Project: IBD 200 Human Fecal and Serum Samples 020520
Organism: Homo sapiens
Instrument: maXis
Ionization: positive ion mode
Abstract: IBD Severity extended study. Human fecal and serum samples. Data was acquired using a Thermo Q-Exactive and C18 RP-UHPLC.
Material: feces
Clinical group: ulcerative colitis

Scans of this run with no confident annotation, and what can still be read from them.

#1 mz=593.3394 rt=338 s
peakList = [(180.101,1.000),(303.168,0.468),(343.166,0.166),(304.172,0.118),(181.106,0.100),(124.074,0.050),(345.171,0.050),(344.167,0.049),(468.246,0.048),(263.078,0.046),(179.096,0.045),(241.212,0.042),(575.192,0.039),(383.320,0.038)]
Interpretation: Fragment formulas: 343.166 C24H23O2+, 303.168 C17H23N2O3+, 180.101 C10H14NO2+. Tentatively Urobilinogen, CCC1=C(C)C(Cc2[nH]c(Cc3[nH]c(CC4NC(=O)C(C)=C4CC)c(C)c3CCC(=O)O)c(CCC(=O)O)c2C)NC1=O (C33H44N4O6, [M+H]+). Confidence 0.64.
Chance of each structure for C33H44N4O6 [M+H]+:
Urobilinogen, CCC1=C(C)C(Cc2[nH]c(Cc3[nH]c(CC4NC(=O)C(C)=C4CC)c(C)c3CCC(=O)O)c(CCC(=O)O)c2C)NC1=O (0.64)
CCC1=C(C)C(Cc2[nH]c(Cc3[nH]c(CC4NC(=O)C(CC)=C4C)c(C)c3CCC(=O)O)c(CCC(=O)O)c2C)NC1=O (0.06)
other (0.30)

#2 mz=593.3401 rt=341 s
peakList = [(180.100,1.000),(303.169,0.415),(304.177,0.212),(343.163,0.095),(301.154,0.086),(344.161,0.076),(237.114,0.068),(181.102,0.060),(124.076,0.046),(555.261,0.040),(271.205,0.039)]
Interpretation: Fragment formulas: 344.161 C23H22NO2+, 304.177 C20H22N3+, 301.154 C22H21O+, 180.100 C10H14NO2+. Tentatively Urobilinogen, CCC1=C(C)C(Cc2[nH]c(Cc3[nH]c(CC4NC(=O)C(C)=C4CC)c(C)c3CCC(=O)O)c(CCC(=O)O)c2C)NC1=O (C33H44N4O6, [M+H]+). Class: Tetrapyrroles and derivatives. Confidence 0.62.
Chance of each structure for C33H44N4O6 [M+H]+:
Urobilinogen, CCC1=C(C)C(Cc2[nH]c(Cc3[nH]c(CC4NC(=O)C(C)=C4CC)c(C)c3CCC(=O)O)c(CCC(=O)O)c2C)NC1=O (0.62)
CCC1=C(C)C(Cc2[nH]c(Cc3[nH]c(CC4NC(=O)C(CC)=C4C)c(C)c3CCC(=O)O)c(CCC(=O)O)c2C)NC1=O (0.06)
other (0.32)

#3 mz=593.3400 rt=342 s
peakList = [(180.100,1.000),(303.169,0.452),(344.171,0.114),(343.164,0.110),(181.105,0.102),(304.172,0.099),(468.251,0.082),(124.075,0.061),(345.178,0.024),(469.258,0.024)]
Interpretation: Assigned ions: 344.171 C22H22N3O+, 180.100 C10H14NO2+. Tentatively Urobilinogen, CCC1=C(C)C(Cc2[nH]c(Cc3[nH]c(CC4NC(=O)C(C)=C4CC)c(C)c3CCC(=O)O)c(CCC(=O)O)c2C)NC1=O (C33H44N4O6, [M+H]+). Confidence 0.65.
Chance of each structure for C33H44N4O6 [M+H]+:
Urobilinogen, CCC1=C(C)C(Cc2[nH]c(Cc3[nH]c(CC4NC(=O)C(C)=C4CC)c(C)c3CCC(=O)O)c(CCC(=O)O)c2C)NC1=O (0.65)
CCC1=C(C)C(Cc2[nH]c(Cc3[nH]c(CC4NC(=O)C(CC)=C4C)c(C)c3CCC(=O)O)c(CCC(=O)O)c2C)NC1=O (0.06)
other (0.29)

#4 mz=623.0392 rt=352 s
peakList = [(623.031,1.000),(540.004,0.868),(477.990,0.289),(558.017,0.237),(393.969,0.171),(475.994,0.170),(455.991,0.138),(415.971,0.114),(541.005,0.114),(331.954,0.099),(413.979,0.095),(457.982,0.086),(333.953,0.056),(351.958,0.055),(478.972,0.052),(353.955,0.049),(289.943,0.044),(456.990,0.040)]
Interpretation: Reads as inorganic or metal-containing ion. This scan alone may not settle the call. Confidence 0.78.

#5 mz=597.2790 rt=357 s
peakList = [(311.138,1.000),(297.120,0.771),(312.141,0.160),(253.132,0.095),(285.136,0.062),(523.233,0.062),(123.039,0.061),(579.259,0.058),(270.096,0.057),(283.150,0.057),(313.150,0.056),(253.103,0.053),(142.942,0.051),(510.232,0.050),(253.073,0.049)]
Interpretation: Ion C34H37N4O6+, likely [M+H]+ of C34H36N4O6; structure open. Class: Tetrapyrroles and derivatives. This scan alone may not settle the call. Confidence 0.83.

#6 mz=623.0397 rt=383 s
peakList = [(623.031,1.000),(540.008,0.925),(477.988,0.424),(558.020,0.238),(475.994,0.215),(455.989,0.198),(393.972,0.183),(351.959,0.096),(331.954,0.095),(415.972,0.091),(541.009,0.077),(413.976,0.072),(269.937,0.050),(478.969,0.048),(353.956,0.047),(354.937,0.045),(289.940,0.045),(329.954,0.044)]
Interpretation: Reads as inorganic or metal-containing ion. This scan alone may not settle the call. Confidence 0.78.

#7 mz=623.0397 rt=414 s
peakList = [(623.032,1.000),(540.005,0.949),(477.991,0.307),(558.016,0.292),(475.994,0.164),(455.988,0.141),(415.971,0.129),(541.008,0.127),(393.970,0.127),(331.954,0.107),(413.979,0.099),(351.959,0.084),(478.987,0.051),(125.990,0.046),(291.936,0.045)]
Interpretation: Reads as inorganic or metal-containing ion. This scan alone may not settle the call. Confidence 0.78.

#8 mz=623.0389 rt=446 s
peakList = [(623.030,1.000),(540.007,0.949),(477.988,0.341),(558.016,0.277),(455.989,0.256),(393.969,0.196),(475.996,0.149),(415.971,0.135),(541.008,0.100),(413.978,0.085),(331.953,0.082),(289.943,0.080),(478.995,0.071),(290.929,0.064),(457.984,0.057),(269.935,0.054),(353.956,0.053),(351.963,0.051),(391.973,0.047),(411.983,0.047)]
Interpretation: Reads as inorganic or metal-containing ion. This scan alone may not settle the call. Confidence 0.78.

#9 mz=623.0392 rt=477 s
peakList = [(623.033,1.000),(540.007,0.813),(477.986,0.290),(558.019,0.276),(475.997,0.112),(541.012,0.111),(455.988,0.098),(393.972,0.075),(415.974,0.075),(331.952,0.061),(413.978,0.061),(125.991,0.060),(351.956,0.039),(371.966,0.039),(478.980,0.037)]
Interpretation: Reads as inorganic or metal-containing ion. This scan alone may not settle the call. Confidence 0.78.

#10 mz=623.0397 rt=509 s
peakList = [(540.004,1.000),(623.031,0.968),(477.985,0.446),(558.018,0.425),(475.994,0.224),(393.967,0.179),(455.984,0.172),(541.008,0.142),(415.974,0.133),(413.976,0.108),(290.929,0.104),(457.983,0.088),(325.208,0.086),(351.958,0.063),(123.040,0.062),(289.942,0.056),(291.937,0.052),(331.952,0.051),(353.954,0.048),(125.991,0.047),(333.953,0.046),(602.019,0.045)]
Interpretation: Reads as inorganic or metal-containing ion. This scan alone may not settle the call. Confidence 0.78.

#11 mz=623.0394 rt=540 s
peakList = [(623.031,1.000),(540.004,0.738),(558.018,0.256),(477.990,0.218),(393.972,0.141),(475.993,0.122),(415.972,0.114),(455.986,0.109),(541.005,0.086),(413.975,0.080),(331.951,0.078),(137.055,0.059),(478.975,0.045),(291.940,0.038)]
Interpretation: Reads as inorganic or metal-containing ion. This scan alone may not settle the call. Confidence 0.78.

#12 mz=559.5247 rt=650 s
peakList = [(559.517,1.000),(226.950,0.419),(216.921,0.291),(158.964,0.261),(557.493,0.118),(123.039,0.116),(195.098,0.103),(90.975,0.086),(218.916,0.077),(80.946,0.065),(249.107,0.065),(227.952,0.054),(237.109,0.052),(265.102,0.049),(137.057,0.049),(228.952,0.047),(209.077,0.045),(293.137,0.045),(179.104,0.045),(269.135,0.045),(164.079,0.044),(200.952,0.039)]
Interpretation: Reads as inorganic or metal-containing ion. Confidence 0.80.

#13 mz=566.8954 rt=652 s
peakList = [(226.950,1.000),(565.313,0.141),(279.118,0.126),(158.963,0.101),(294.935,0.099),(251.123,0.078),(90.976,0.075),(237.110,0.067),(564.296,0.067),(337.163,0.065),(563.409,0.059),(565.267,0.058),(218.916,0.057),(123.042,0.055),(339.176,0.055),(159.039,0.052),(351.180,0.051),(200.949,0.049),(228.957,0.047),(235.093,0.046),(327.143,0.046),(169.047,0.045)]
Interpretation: Reads as inorganic or metal-containing ion. This scan alone may not settle the call. Confidence 0.70.

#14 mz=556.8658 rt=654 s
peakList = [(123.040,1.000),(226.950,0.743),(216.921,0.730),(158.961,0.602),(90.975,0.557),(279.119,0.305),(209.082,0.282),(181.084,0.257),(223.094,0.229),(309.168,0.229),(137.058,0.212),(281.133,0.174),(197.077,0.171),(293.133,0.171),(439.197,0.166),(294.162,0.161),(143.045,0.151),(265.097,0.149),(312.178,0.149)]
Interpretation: Reads as inorganic or metal-containing ion. This scan alone may not settle the call. Confidence 0.78.

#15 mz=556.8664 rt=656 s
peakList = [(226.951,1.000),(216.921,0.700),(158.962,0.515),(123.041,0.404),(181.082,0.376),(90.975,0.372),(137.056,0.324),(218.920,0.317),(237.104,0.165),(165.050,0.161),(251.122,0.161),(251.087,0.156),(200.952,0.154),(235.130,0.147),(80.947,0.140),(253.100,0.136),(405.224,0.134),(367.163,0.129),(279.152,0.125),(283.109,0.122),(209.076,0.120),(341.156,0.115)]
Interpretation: Reads as inorganic or metal-containing ion. Confidence 0.80.
